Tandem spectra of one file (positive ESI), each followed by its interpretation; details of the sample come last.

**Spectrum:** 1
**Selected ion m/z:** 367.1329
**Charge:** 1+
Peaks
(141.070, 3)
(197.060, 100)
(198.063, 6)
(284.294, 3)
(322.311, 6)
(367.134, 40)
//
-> Best ion formula, uncertain: C25H19O3+. It comes off at 7.5 min.
Peak assignments: 197.060 C13H9O2+; 367.134 C25H19O3+ precursor
Structure candidates for C25H18O3 [M+H]+, most likely first: bis(4-phenoxyphenyl)methanone, O=C(c1ccc(Oc2ccccc2)cc1)c1ccc(Oc2ccccc2)cc1 (0.28); bis[4-(4-hydroxyphenyl)phenyl]methanone, O=C(c1ccc(-c2ccc(O)cc2)cc1)c1ccc(-c2ccc(O)cc2)cc1 (0.15); bis(4-hydroxy-3-phenylphenyl)methanone, O=C(c1ccc(O)c(-c2ccccc2)c1)c1ccc(O)c(-c2ccccc2)c1 (0.07); bis(4-hydroxy-2-phenylphenyl)methanone, O=C(c1ccc(O)cc1-c1ccccc1)c1ccc(O)cc1-c1ccccc1 (0.05); something else (0.45)

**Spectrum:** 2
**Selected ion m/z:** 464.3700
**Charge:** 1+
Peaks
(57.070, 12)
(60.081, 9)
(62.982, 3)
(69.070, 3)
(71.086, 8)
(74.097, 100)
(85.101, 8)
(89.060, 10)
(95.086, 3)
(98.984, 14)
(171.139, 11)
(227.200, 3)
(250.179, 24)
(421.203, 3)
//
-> Small ions: 171.139 C10H19O2+, 89.060 C4H9O2+, 85.101 C6H13+, 74.097 C4H12N+, 71.086 C5H11+, 60.081 C3H10N+, 57.070 C4H9+. It comes off at 7.6 min.

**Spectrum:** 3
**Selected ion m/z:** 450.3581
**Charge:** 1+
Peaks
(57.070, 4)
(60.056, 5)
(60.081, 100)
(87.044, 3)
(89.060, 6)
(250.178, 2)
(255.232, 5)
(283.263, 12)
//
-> Candidate ion formulas, none certain: C27H48NO4+ (score 0.87, explains 87%). The first would be C27H47NO4 as [M+H]+. If C27H48NO4+: fragment formulas: 283.263 C18H35O2+, 255.232 C16H31O2+, 60.081 C3H10N+. It comes off at 7.6 min.

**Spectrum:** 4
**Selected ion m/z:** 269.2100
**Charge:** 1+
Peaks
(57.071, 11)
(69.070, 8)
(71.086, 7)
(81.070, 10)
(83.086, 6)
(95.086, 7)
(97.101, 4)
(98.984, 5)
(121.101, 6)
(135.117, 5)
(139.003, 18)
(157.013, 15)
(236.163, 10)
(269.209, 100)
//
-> Best ion formula, uncertain: C14H30NaO3+. It comes off at 7.6 min.
Peak assignments: 57.071 C4H9+; 69.070 C5H9+; 71.086 C5H11+; 81.070 C6H9+; 83.086 C6H11+; 95.086 C7H11+; 97.101 C7H13+; 121.101 C9H13+; 135.117 C10H15+; 269.209 C14H30NaO3+ precursor

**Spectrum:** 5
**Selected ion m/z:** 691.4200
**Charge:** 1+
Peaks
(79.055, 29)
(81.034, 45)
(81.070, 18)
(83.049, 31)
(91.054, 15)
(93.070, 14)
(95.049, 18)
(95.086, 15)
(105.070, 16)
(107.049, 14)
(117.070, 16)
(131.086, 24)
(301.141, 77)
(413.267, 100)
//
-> Small ions: 131.086 C10H11+, 117.070 C9H9+, 105.070 C8H9+, 95.086 C7H11+, 93.070 C7H9+, 91.054 C7H7+, 81.070 C6H9+, 79.055 C6H7+. Possible markers: 91.054 (benzyl or tropylium). Candidate ion formulas, none certain: C35H64O11P+ (score 0.10, explains 100%). It comes off at 7.5 min.

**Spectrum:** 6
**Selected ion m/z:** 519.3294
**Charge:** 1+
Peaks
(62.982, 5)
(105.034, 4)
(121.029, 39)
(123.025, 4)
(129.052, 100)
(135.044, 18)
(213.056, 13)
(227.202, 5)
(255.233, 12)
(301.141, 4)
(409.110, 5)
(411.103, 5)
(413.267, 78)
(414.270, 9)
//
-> Best ion formula, uncertain: C28H48NaO7+. It comes off at 7.6 min.
Peak assignments: 129.052 C4H10NaO3+; 135.044 C8H7O2+; 213.056 C13H9O3+; 227.202 C14H27O2+; 255.233 C16H31O2+

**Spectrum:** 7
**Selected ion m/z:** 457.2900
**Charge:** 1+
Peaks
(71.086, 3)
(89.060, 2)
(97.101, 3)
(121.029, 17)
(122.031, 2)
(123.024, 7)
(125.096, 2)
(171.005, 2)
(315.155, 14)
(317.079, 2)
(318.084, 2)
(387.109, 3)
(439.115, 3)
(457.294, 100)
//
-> Small ions: 97.101 C7H13+, 89.060 C4H9O2+, 71.086 C5H11+. It comes off at 7.5 min.

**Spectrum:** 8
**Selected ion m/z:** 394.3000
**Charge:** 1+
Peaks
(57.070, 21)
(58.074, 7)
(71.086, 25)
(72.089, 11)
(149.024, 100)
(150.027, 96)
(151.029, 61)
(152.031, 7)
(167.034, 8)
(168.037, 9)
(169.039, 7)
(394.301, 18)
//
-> Small ions: 71.086 C5H11+, 57.070 C4H9+. It comes off at 7.7 min.

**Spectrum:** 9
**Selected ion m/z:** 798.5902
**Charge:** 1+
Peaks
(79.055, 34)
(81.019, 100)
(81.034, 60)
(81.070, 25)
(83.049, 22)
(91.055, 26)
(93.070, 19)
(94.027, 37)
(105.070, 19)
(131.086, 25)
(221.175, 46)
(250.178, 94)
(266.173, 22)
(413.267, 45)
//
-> Small ions: 131.086 C10H11+, 105.070 C8H9+, 93.070 C7H9+, 91.055 C7H7+, 81.070 C6H9+, 79.055 C6H7+. Possible markers: 91.055 (benzyl or tropylium). It comes off at 7.6 min.

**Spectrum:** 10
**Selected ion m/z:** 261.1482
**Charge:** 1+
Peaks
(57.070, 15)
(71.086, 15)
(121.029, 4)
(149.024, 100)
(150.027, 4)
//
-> Tentatively MEHP, CCCCC(CC)COC(=O)c1ccccc1C(=O)O (C16H22O4, [M+H-H2O]+). Class: Benzene and substituted derivatives. It comes off at 7.7 min.
Peak assignments: 57.070 C4H9+; 71.086 C5H11+; 149.024 C8H5O3+
Structure candidates for C16H22O4 [M+H-H2O]+, most likely first: MEHP, CCCCC(CC)COC(=O)c1ccccc1C(=O)O (0.65); Octyl hydrogen phthalate, CCCCCCCCOC(=O)c1ccccc1C(=O)O (0.09); something else (0.26)

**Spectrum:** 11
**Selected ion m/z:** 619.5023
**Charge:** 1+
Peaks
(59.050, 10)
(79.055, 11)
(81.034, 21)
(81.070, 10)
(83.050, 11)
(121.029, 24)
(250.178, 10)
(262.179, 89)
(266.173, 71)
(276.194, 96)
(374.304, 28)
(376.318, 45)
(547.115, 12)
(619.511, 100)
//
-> Small ions: 81.070 C6H9+, 79.055 C6H7+, 59.050 C3H7O+. It comes off at 7.6 min.

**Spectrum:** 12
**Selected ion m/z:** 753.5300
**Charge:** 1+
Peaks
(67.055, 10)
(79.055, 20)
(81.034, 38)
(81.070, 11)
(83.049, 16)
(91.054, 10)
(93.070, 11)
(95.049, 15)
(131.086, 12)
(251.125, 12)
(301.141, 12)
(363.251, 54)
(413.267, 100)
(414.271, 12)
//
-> Small ions: 131.086 C10H11+, 93.070 C7H9+, 91.054 C7H7+, 81.070 C6H9+, 79.055 C6H7+, 67.055 C5H7+. It comes off at 7.6 min.

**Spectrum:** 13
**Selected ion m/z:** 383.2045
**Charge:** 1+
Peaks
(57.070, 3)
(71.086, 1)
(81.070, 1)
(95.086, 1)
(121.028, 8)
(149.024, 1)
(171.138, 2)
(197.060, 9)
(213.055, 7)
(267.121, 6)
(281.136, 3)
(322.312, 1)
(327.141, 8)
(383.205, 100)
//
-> Composition C18H32NaO7+; not identified further. Class: Carboxylic acids and derivatives. It comes off at 7.5 min.
Peak assignments: 57.070 C4H9+; 71.086 C5H11+; 81.070 C6H9+; 95.086 C7H11+; 149.024 C8H5O3+; 171.138 C10H19O2+; 267.121 C12H20NaO5+; 281.136 C13H22NaO5+; 327.141 C14H24NaO7+; 383.205 C18H32NaO7+ precursor

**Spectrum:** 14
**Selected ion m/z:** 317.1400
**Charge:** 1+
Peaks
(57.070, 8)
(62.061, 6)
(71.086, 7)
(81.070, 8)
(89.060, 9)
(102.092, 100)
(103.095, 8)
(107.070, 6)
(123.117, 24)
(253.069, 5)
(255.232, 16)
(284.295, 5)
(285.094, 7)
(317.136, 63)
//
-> Small ions: 123.117 C9H15+, 107.070 C4H11O3+, 89.060 C4H9O2+, 81.070 C6H9+, 71.086 C5H11+, 62.061 C2H8NO+, 57.070 C4H9+. It comes off at 7.6 min.

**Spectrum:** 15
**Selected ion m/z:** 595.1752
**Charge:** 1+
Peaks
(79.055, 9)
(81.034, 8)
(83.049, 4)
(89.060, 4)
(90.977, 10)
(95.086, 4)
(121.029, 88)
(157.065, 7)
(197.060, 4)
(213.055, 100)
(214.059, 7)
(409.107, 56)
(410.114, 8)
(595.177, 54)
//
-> Best ion formula, uncertain: C38H27O7+. It comes off at 7.6 min.
Peak assignments: 79.055 C6H7+; 81.034 C5H5O+; 83.049 C5H7O+; 157.065 C11H9O+; 197.060 C13H9O2+; 213.055 C13H9O3+; 409.107 C26H17O5+; 595.177 C38H27O7+ precursor

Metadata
Instrument: Q Exactive
Run type: blank
Method: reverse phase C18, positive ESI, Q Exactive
Study: ABX 3D Mouse Plates 1-16
